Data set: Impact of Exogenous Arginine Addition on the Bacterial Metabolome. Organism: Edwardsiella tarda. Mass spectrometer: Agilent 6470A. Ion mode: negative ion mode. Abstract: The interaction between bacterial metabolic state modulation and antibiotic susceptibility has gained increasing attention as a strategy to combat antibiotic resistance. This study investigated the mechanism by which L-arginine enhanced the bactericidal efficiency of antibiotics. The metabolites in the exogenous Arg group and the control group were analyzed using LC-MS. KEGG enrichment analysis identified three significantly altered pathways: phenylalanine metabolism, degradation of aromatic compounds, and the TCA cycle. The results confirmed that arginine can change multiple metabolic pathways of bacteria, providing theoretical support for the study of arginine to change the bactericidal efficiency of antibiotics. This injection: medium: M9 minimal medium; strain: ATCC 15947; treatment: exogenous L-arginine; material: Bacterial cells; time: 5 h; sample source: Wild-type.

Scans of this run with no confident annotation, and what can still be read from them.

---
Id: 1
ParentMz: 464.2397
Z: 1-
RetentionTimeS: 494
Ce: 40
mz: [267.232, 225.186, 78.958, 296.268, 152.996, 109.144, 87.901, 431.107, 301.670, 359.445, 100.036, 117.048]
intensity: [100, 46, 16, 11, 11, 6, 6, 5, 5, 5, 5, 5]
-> Best ion formula, uncertain: C21H39NO8P-. Another ion of the same compound would help confirm this. The spectrum may be mixed.
Peak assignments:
78.958: O3P-
225.186: C14H25O2-
267.232: C17H31O2-

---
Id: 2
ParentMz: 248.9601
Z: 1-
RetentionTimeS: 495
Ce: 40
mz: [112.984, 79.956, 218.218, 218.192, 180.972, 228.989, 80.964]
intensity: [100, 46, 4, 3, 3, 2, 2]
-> Reads as inorganic or metal-containing ion.

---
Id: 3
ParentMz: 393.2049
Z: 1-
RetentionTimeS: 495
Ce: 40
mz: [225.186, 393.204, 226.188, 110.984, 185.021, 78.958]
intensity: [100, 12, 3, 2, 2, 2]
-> C18H34O7P-; most likely C18H35O7P as [M-H]-. No structure assigned. Likely class: Glycerophospholipids.
Peak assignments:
225.186: C14H25O2-
393.204: C18H34O7P- (precursor)
Possible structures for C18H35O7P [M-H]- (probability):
CCCCC=CCCCCCCCC(=O)OCC(O)COP(=O)(O)OC (in silico), p=0.11
CCCCC=CCCCCCCCC(=O)OC(CO)COP(=O)(O)OC (in silico), p=0.07
something else, p=0.82

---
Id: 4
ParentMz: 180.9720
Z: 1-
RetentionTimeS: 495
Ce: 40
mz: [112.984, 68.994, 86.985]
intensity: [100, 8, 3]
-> Reads as inorganic or metal-containing ion. This scan alone may not settle the call.

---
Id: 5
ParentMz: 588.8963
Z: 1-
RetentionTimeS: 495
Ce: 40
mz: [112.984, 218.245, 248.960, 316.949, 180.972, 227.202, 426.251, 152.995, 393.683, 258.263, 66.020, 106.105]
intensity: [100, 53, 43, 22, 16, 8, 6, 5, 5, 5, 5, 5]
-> Reads as inorganic or metal-containing ion.

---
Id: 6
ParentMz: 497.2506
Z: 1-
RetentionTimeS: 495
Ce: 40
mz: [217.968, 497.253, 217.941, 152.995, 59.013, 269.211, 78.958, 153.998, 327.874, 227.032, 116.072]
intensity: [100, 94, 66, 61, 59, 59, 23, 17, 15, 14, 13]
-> No confident formula. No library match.

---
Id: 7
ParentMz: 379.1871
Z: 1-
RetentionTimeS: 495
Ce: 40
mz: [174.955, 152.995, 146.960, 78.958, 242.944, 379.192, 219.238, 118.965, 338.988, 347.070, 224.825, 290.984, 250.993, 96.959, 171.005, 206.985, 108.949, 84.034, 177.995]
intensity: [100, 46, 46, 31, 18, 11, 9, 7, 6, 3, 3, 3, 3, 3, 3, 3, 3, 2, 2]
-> The ion is C17H32O7P-. Much of the strong signal is not assigned to this ion. The spectrum may be mixed.

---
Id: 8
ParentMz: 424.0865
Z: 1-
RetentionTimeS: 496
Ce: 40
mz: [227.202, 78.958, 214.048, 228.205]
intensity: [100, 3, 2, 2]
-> Reads as multiply charged ion. Another ion of the same compound would help confirm this. The spectrum may be mixed.

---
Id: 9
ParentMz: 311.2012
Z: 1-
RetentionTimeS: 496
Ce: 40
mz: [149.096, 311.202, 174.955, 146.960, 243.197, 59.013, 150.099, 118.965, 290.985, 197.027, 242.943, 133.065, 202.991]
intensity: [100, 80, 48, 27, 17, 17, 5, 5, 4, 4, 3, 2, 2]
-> Best ion formula, uncertain: C21H27O2-. The spectrum may be mixed.
Peak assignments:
59.013: C2H3O2-
149.096: C10H13O-
311.202: C21H27O2- (precursor)
Possible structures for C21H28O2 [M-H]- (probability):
4-tert-butyl-2-[(5-tert-butyl-2-hydroxyphenyl)methyl]phenol, CC(C)(C)c1ccc(O)c(Cc2cc(C(C)(C)C)ccc2O)c1, p=0.16
2-[(3,5-diethyl-2-hydroxyphenyl)methyl]-4,6-diethylphenol, CCc1cc(CC)c(O)c(Cc2cc(CC)cc(CC)c2O)c1, p=0.08
2-tert-butyl-6-[(3-tert-butyl-2-hydroxyphenyl)methyl]phenol, CC(C)(C)c1cccc(Cc2cccc(C(C)(C)C)c2O)c1O, p=0.05
Cc1cc(O)c(C(C)C)cc1Cc1cc(C(C)C)c(O)cc1C, p=0.04
something else, p=0.67

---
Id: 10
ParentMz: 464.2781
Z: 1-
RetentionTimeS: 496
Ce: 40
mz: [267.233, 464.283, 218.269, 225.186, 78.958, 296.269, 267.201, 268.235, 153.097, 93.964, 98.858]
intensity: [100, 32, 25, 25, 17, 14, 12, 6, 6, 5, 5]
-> The ion is C22H43NO7P-. This scan alone may not settle the call.

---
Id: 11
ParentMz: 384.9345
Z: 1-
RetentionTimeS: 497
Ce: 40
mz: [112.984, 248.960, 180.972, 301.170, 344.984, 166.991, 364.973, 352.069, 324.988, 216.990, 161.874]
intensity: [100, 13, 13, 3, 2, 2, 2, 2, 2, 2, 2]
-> Probably not a sample metabolite as such: salt cluster ion, C6O6F9Na2-.

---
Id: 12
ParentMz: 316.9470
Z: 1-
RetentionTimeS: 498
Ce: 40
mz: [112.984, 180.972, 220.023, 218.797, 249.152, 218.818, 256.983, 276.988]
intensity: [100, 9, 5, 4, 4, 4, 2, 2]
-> Reads as inorganic or metal-containing ion.

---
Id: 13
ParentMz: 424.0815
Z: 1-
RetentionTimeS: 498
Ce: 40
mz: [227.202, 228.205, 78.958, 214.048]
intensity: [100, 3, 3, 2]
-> Reads as multiply charged ion. Another ion of the same compound would help confirm this. The spectrum may be mixed.

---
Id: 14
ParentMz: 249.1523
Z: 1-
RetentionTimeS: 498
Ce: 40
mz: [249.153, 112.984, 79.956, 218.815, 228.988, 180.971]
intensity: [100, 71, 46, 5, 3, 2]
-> The ion is C12H25O3S-. The spectrum may be mixed.

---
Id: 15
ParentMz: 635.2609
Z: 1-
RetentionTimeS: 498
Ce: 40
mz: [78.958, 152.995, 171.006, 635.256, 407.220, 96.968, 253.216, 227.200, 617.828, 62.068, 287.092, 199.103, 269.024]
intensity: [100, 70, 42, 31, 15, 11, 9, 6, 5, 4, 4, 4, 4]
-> Candidate ion formulas, none certain: C32H44O11P- 0.45. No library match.

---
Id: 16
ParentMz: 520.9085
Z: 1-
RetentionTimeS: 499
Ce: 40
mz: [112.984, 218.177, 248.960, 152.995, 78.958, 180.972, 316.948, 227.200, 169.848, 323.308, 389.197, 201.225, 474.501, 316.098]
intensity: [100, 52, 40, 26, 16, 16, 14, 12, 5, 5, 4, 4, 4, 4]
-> Reads as inorganic or metal-containing ion.

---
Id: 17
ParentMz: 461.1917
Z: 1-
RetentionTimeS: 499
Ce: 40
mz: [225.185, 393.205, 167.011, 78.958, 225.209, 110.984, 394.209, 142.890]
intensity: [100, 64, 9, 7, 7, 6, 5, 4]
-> C19H35NaO9P-; most likely C18H35O7P as [M-H+HCOONa]-. No structure assigned. Another ion of the same compound would help confirm this.
Peak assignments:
78.958: O3P-
225.185: C14H25O2-

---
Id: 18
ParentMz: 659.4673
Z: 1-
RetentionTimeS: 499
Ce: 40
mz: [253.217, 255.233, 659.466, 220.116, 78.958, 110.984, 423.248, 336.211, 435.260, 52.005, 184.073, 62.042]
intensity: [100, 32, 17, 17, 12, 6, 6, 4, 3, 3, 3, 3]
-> C36H68O8P-; most likely C36H69O8P as [M-H]-. No structure assigned.
Peak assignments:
78.958: O3P-
110.984: CH4O4P-
253.217: C16H29O2-
255.233: C16H31O2-
423.248: C20H40O7P-
659.466: C36H68O8P- (precursor)
Possible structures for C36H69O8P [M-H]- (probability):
CCCCC=CCCCCCCCCCC(=O)OC(COC(=O)CCCCCCCCCCCCCCC)COP(=O)(O)OC, p=0.29
something else, p=0.71

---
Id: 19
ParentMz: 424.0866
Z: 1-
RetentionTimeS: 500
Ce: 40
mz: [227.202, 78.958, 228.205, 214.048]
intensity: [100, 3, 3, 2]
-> Reads as multiply charged ion. Another ion of the same compound would help confirm this. The spectrum may be mixed.
